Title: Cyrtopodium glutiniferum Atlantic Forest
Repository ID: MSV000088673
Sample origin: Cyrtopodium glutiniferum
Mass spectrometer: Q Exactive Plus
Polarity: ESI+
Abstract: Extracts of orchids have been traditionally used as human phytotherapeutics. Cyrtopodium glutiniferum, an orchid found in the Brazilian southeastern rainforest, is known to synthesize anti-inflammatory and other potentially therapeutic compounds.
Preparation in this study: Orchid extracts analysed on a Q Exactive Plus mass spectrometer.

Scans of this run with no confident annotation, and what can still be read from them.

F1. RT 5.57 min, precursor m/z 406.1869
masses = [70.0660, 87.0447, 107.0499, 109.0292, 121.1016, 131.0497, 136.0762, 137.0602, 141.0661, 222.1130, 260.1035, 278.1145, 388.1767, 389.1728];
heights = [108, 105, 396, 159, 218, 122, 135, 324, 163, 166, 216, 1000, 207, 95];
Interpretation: Losses from the precursor: H2O to 388.1767. Fragments with one fitting formula: 136.0762 C8H10NO+, 121.1016 C9H13+, 109.0292 C6H5O2+, 107.0499 C7H7O+, 87.0447 C4H7O2+, 70.0660 C4H8N+.

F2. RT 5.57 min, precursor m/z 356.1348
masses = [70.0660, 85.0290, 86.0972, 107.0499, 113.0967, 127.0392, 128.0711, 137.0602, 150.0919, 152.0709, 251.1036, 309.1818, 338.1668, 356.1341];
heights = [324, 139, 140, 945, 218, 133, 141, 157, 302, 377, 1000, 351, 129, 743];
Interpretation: C16H22NO8+; most likely C16H21NO8 as [M+H]+. No structure assigned.
Peak formulas, by exact mass: 70.0660: C4H8N+; 85.0290: C4H5O2+; 86.0972: C5H12N+; 107.0499: C7H7O+; 113.0967: C7H13O+; 127.0392: C6H7O3+; 128.0711: C6H10NO2+; 137.0602: C8H9O2+; 150.0919: C9H12NO+; 152.0709: C8H10NO2+; 356.1341: C16H22NO8+ (precursor)

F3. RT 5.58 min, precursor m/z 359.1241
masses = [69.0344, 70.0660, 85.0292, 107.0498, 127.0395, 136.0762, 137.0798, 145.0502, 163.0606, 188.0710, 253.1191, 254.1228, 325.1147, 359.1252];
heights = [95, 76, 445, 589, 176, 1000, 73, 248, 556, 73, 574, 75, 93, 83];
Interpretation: Formula candidates: C18H19N2O6+, score 0.51. The first would be C18H18N2O6 as [M+H]+. If C18H19N2O6+: peaks explained: 188.0710 C11H10NO2+, 163.0606 C6H11O5+, 145.0502 C6H9O4+, 136.0762 C8H10NO+, 127.0395 C6H7O3+, 107.0498 C7H7O+, 85.0292 C4H5O2+, 70.0660 C4H8N+, 69.0344 C4H5O+.

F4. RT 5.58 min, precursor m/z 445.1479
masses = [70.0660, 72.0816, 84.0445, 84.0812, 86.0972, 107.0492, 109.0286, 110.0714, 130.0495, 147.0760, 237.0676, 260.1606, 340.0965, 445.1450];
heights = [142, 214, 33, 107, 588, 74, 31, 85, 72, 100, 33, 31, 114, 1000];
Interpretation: Fragments with one fitting formula: 110.0714 C5H8N3+, 109.0286 C6H5O2+, 107.0492 C7H7O+, 86.0972 C5H12N+, 84.0812 C5H10N+, 84.0445 C4H6NO+, 72.0816 C4H10N+.

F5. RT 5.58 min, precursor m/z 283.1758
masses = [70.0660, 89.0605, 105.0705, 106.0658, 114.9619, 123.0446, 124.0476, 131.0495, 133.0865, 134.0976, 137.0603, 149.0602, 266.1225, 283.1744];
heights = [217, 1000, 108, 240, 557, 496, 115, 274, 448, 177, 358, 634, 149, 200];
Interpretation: Fragments with one fitting formula: 133.0865 C6H13O3+, 106.0658 C7H8N+, 89.0605 C4H9O2+.

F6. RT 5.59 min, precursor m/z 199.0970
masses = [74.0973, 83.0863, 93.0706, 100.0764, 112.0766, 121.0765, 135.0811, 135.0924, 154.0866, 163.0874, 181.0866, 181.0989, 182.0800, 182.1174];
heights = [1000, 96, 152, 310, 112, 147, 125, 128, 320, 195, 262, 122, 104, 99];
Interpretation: C10H15O4+; most likely C10H14O4 as [M+H]+. No structure assigned. Much of the strong signal is not assigned to this ion.

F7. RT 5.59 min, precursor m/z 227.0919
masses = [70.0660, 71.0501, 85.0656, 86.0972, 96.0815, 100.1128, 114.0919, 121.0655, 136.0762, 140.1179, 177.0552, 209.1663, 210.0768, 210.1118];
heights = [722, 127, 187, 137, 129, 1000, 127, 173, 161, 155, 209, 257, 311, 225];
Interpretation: Fragments with one fitting formula: 136.0762 C8H10NO+, 121.0655 C8H9O+, 96.0815 C6H10N+, 85.0656 C5H9O+.

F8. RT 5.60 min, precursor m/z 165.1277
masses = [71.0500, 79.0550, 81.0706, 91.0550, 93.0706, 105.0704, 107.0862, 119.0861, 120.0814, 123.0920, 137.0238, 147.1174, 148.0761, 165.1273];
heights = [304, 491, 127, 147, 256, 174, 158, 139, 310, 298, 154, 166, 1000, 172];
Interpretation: Losses from the precursor: H2O to 147.1174, C2H6O to 119.0861. Fragments with one fitting formula: 147.1174 C11H15+, 123.0920 C7H11N2+, 120.0814 C8H10N+, 119.0861 C9H11+, 107.0862 C8H11+, 105.0704 C8H9+, 93.0706 C7H9+, 91.0550 C7H7+, 81.0706 C6H9+, 79.0550 C6H7+, 71.0500 C4H7O+.
